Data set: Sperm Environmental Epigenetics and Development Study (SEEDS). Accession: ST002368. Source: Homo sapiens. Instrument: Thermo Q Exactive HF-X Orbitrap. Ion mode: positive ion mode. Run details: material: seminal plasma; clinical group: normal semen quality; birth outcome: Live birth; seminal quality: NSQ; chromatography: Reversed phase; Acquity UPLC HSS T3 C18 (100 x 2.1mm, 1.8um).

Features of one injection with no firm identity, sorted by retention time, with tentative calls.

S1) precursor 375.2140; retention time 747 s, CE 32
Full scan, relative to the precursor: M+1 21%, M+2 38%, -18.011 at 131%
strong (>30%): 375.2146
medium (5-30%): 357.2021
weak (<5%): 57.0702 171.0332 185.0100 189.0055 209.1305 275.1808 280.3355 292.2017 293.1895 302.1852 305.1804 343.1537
Ion formula C20H32NaO5+; adduct and structure open.

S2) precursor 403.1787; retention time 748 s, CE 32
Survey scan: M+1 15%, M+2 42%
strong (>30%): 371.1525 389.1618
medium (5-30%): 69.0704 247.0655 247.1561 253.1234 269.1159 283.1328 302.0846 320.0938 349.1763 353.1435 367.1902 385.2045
Losses from the precursor: CH4O to 371.1525. By mass alone: 69.0704 C5H9+. No formula scored well. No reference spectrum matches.

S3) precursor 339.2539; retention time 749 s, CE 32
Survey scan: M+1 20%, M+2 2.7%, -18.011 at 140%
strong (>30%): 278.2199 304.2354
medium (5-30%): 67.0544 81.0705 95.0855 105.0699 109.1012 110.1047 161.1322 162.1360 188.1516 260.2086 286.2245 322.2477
Ion formula C20H35O4+; adduct and structure open. A better scan would help confirm this. Much of the strong signal is not assigned to this ion.

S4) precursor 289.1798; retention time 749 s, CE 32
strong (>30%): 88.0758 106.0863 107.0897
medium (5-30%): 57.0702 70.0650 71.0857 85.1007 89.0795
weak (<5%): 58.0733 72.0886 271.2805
By mass alone: 88.0758 C4H10NO+, 85.1007 C6H13+, 71.0857 C5H11+, 70.0650 C4H8N+, 57.0702 C4H9+. Often a marker: 70.0650 (proline immonium); isomers are possible. No formula scored well. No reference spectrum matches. The spectrum may be mixed.

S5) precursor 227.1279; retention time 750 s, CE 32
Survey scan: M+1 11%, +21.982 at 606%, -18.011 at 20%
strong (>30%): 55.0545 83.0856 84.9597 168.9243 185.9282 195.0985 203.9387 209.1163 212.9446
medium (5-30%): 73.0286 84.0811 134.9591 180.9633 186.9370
By mass alone: 84.0811 C5H10N+, 83.0856 C6H11+, 73.0286 C3H5O2+, 55.0545 C4H7+. Often a marker: 84.0811 (lysine or pipecolate immonium); isomers are possible. No formula scored well. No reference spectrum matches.

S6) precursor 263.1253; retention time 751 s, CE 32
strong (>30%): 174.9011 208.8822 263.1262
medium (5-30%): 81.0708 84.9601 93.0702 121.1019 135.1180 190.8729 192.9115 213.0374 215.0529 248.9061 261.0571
Ion formula probably C13H20NaO4+. The spectrum may be mixed.

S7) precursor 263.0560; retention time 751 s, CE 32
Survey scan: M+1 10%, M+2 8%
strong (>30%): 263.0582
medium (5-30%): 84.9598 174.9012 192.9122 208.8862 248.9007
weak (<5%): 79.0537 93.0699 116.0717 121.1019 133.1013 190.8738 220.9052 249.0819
Reads as inorganic or metal-containing ion. Estimated probability 0.80.

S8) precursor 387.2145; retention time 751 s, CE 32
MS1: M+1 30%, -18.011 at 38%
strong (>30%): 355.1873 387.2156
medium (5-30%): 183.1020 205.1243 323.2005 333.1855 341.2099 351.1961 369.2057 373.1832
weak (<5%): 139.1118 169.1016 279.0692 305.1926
Losses from the precursor: CH2O2 to 341.2099. By mass alone: 169.1016 C13H13+, 139.1118 C9H15O+. No formula scored well. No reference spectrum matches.

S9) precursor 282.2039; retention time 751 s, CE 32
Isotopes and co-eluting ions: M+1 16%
strong (>30%): 250.1779 [C13H25NNaO2+ loss of CH4O] 282.2052 [C14H29NNaO3+ precursor]
[M+Na]+ of C14H29NO3; best candidate, uncertain: N,N-bis(2-hydroxyethyl)decanamide, CCCCCCCCCC(=O)N(CCO)CCO. Class: Fatty Acyls. Another ion of the same compound would help confirm this. Estimated probability 0.66.

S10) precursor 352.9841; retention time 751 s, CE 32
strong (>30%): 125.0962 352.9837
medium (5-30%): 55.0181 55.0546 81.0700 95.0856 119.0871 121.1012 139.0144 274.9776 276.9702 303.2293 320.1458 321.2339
Reads as inorganic or metal-containing ion. A better scan would help confirm this. Estimated probability 0.78. The spectrum may be mixed.

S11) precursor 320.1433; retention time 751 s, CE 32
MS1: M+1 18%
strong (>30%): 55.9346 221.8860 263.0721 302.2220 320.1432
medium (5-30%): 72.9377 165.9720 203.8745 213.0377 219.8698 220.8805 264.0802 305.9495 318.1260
Reads as iron adduct ion (FeC14H31NOCl+). Estimated probability 0.64.

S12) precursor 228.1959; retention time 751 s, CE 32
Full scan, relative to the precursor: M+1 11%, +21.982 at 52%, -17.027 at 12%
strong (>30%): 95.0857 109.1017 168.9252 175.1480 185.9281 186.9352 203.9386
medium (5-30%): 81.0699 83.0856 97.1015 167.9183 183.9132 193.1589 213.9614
Ion formula C13H26NO2+; adduct and structure open. Much of the strong signal is not assigned to this ion.

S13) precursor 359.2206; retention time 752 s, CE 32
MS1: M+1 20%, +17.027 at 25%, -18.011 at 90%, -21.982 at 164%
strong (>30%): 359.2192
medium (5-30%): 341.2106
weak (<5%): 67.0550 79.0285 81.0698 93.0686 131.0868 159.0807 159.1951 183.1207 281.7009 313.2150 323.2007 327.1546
Ion formula C20H32NaO4+; adduct and structure open. Another ion of the same compound would help confirm this.

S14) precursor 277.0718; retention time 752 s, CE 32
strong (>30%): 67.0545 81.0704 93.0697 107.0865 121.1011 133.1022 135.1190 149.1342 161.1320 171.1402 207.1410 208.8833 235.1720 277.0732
Reads as inorganic or metal-containing ion. A better scan would help confirm this. Estimated probability 0.78. The spectrum may be mixed.

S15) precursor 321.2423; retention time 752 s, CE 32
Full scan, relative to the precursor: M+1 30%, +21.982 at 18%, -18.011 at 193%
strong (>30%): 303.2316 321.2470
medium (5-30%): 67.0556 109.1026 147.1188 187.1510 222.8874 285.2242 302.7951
Losses from the precursor: H2O to 303.2316. Tentative formulas, best first: C20H33O3+ 0.83. If right, neutral C20H32O3, [M+H]+. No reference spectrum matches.

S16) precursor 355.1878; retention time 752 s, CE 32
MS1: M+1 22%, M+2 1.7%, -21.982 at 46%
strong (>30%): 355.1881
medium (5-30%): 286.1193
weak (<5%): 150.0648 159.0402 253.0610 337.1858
Ion formula probably C20H28NaO4+. A better scan would help confirm this.

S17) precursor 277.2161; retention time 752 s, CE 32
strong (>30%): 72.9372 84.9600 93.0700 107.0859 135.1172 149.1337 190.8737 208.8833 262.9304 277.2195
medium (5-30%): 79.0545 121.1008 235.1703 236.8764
Losses from the precursor: C3H6 to 235.1703. By mass alone: 135.1172 C10H15+, 121.1008 C9H13+, 107.0859 C8H11+, 93.0700 C7H9+, 79.0545 C6H7+. No formula scored well. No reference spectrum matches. The spectrum may be mixed.

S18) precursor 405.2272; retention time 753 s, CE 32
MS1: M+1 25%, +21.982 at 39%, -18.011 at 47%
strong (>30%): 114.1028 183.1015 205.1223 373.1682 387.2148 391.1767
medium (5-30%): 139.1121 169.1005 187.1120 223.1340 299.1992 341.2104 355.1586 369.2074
Losses from the precursor: 2 H2O to 369.2074, CH2O2 + H2O to 341.2104. By mass alone: 139.1121 C9H15O+, 114.1028 C5H12N3+. No formula scored well. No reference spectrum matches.

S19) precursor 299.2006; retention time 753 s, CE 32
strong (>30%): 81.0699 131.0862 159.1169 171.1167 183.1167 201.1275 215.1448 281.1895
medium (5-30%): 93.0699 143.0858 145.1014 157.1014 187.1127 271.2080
Losses from the precursor: H2O to 281.1895. By mass alone: 171.1167 C13H15+, 159.1169 C12H15+, 157.1014 C12H13+, 145.1014 C11H13+, 143.0858 C11H11+, 131.0862 C10H11+, 93.0699 C7H9+, 81.0699 C6H9+. No formula scored well. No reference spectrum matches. The spectrum may be mixed.

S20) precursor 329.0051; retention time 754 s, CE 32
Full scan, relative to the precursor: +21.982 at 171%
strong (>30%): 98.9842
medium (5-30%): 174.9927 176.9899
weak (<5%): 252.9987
Ion formula probably C9H19Cl3O4P+. The selected precursor is its M+2 isotope peak. Estimated probability 0.78.

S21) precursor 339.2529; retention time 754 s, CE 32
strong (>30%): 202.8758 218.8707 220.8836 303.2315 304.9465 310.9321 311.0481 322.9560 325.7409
Ion formula C20H35O4+; adduct and structure open. A better scan would help confirm this. Much of the strong signal is not assigned to this ion. The spectrum may be mixed.

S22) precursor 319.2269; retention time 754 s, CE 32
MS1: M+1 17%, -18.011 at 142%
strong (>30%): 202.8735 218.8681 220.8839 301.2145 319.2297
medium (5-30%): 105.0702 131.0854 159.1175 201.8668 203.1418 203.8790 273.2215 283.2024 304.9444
Losses from the precursor: CH2O2 to 273.2215. By mass alone: 159.1175 C12H15+, 131.0854 C10H11+, 105.0702 C8H9+. No formula scored well. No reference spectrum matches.

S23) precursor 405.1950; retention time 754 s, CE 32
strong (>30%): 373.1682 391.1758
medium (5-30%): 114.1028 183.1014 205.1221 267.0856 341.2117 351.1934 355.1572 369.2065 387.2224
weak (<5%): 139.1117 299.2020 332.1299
Losses from the precursor: CH4O to 373.1682. By mass alone: 114.1028 C5H12N3+. No formula scored well. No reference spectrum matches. The spectrum may be mixed.

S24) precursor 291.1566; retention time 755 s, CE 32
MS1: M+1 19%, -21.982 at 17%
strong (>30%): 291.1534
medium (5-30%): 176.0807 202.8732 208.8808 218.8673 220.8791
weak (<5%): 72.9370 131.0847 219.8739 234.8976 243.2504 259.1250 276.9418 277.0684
Reads as inorganic or metal-containing ion. Estimated probability 0.80.

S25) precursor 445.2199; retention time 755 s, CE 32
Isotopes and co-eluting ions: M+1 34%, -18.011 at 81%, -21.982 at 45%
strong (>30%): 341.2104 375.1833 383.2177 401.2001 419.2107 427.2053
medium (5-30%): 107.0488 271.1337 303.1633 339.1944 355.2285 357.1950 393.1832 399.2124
Ion formula probably C23H34NaO7+.

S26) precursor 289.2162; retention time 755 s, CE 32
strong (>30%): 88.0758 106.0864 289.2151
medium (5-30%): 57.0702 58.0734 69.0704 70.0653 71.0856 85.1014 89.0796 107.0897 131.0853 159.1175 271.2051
By mass alone: 159.1175 C12H15+, 131.0853 C10H11+, 88.0758 C4H10NO+, 85.1014 C6H13+, 71.0856 C5H11+, 70.0653 C4H8N+, 69.0704 C5H9+, 57.0702 C4H9+. No formula scored well. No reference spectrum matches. The spectrum may be mixed.

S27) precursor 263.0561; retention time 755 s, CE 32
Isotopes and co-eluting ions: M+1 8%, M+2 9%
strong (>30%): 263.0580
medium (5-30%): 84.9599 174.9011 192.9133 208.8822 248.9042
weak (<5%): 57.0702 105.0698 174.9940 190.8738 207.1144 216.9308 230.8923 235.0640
Reads as inorganic or metal-containing ion. Estimated probability 0.80.

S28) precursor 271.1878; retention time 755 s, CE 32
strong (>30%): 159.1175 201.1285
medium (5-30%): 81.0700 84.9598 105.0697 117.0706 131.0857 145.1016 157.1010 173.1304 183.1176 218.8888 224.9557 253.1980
Ion formula probably C19H25O+. The selected precursor is its M+2 isotope peak. Estimated probability 0.63. The spectrum may be mixed.

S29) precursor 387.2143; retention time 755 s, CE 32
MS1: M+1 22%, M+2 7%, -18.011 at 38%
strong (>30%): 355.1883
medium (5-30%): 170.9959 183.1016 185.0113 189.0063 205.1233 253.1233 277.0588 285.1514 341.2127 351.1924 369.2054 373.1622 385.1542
Losses from the precursor: CH4O to 355.1883, 2 H2O to 351.1924. No formula scored well. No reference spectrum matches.
